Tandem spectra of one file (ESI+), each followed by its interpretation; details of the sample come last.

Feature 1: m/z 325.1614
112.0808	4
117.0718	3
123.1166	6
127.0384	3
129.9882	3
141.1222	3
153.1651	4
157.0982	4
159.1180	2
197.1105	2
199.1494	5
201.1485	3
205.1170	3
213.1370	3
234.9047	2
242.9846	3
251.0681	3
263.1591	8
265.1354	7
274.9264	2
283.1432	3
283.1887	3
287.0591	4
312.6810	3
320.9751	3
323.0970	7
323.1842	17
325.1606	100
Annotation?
Best ion formula, uncertain: C15H26NaO6+. This scan alone may not settle the call. Eluted at 4.9 min.

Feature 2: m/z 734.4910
89.0582	8
133.0846	10	C6H13O3+
171.1367	100	C10H19O2+
172.1387	7
177.1130	5
717.4672	9
718.4693	3
734.4905	76	precursor
What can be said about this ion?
[M+NH4]+ of C34H68O15, probably CCCCCCCC(=O)OCCOCCOCCOCCOCCOCCOCCOCCOCCOCCOCCOCCOCCO. Likely class: Fatty Acyls. Estimated probability 0.74. Eluted at 5.0 min.
Chance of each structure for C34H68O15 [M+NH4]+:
  CCCCCCCC(=O)OCCOCCOCCOCCOCCOCCOCCOCCOCCOCCOCCOCCOCCO (74%)
  CCCCC(CC)C(=O)OCCOCCOCCOCCOCCOCCOCCOCCOCCOCCOCCOCCOCCO (4%)
  something else (22%)

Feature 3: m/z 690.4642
89.0582	7
133.0850	8	C6H13O3+
171.1371	100	C10H19O2+
172.1407	12
177.1102	2
215.1657	3
355.2672	6
391.2828	5
673.4365	9	C32H65O14+
674.4437	3
690.4634	62	precursor
What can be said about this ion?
[M+NH4]+ of C32H64O14, probably CCCCCCCC(=O)OCCOCCOCCOCCOCCOCCOCCOCCOCCOCCOCCOCCO. Likely class: Fatty Acyls. Estimated probability 0.77. Eluted at 5.0 min.
Chance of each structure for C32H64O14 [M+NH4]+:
  CCCCCCCC(=O)OCCOCCOCCOCCOCCOCCOCCOCCOCCOCCOCCOCCO (77%)
  something else (23%)

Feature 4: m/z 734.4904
89.0586	6	C4H9O2+
133.0849	9	C6H13O3+
171.1370	89	C10H19O2+
172.1395	10
177.1118	5
215.1627	3
343.1311	3
717.4648	13	C34H69O15+
718.4591	6	C33H68NO15+
734.4903	100	precursor
What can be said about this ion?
[M+NH4]+ of C34H68O15, probably CCCCCCCC(=O)OCCOCCOCCOCCOCCOCCOCCOCCOCCOCCOCCOCCOCCO. Likely class: Fatty Acyls. Estimated probability 0.74. Eluted at 5.0 min.
Chance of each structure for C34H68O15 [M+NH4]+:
  CCCCCCCC(=O)OCCOCCOCCOCCOCCOCCOCCOCCOCCOCCOCCOCCOCCO (74%)
  CCCCC(CC)C(=O)OCCOCCOCCOCCOCCOCCOCCOCCOCCOCCOCCOCCOCCO (4%)
  something else (22%)

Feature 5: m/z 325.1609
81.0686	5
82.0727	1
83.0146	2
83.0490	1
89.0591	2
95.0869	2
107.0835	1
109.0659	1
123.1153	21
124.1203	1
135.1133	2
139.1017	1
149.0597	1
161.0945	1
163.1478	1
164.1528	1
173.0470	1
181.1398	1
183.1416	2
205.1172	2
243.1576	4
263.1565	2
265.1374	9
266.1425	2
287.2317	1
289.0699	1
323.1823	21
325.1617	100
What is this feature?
Best ion formula, uncertain: C15H26NaO6+. This scan alone may not settle the call. Eluted at 5.0 min.

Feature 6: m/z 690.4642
89.0588	6	C4H9O2+
133.0852	6	C6H13O3+
171.1371	80	C10H19O2+
172.1399	9
177.1112	3
215.1648	2
355.2594	2
373.2734	2
391.2827	2
673.4380	16	C32H65O14+
674.4421	5
690.4641	100	precursor
What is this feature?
[M+NH4]+ of C32H64O14, probably CCCCCCCC(=O)OCCOCCOCCOCCOCCOCCOCCOCCOCCOCCOCCOCCO. Likely class: Fatty Acyls. Estimated probability 0.78. Eluted at 5.0 min.
Chance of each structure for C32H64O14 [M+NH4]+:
  CCCCCCCC(=O)OCCOCCOCCOCCOCCOCCOCCOCCOCCOCCOCCOCCO (78%)
  something else (22%)

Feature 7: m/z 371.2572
109.1043	7
119.0829	7
131.0829	7
133.1003	10	C10H13+
143.0831	7
145.0989	29
147.1170	58	C11H15+
157.0991	8
159.1170	9	C12H15+
165.1257	8
169.1004	6	C13H13+
183.1173	8	C14H15+
187.1480	7	C14H19+
197.1310	6	C15H17+
199.1458	15
211.1492	13
213.1620	17	C16H21+
215.1865	9
245.1492	6
307.2394	14	C23H31+
309.2635	22
325.2535	100	C23H33O+
326.2512	9
335.2315	13
337.2559	16
353.2473	29	C24H33O2+
355.2650	25
371.2576	74	precursor
What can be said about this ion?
Best ion formula, uncertain: C24H35O3+. This scan alone may not settle the call. Estimated probability 0.88. Eluted at 5.1 min.

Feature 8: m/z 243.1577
81.0689	25	C6H9+
82.0711	12
87.0830	4
95.0819	4
116.1073	4
123.0696	4
123.1158	100	C9H15+
129.1005	5
141.1238	3
158.9962	5
182.1882	11
183.1392	6
241.0749	3
What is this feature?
Likely formula C13H22O4 ([M+H]+, ion C13H23O4+). This scan alone may not settle the call. Estimated probability 0.86. Eluted at 5.0 min.

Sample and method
Species: Homo sapiens
Mass spectrometer: maXis
Study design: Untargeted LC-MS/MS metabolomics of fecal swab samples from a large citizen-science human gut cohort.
Material: feces
Extract: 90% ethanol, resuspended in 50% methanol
Data set: AmericanGut3K dataset
Accession: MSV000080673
